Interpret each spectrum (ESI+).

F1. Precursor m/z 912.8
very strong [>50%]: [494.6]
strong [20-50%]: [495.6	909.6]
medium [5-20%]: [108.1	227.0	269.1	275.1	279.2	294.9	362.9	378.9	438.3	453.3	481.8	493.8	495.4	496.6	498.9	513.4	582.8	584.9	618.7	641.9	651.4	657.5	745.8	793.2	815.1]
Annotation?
Best ion formula, uncertain: C58H106NO6+. A better scan would help confirm this. RT = 10.6 min

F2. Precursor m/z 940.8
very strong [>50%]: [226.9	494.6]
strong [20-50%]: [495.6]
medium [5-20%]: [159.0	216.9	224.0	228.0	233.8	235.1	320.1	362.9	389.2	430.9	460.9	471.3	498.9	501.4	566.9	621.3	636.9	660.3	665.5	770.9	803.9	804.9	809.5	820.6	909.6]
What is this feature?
Best ion formula, uncertain: C60H108NO6+. The selected precursor is its M+2 isotope peak. RT = 11.2 min

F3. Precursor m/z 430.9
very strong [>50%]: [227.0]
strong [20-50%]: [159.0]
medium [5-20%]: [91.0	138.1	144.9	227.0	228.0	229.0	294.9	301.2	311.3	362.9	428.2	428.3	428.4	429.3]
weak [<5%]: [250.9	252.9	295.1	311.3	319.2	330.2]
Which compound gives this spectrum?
Likely inorganic or metal-containing ion. RT = 11.4 min

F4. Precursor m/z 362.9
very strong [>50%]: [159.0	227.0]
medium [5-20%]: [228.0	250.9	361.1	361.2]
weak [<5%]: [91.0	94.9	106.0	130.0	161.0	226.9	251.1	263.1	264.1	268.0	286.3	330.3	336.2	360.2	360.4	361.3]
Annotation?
Likely inorganic or metal-containing ion. RT = 12.3 min

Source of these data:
Species: Cyanobacteria
Acquired on: maXis
Preparation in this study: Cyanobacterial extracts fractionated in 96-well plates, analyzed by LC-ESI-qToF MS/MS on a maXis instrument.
Method: LC-ESI-qToF MS/MS, maXis
Project: Cyanobacteria
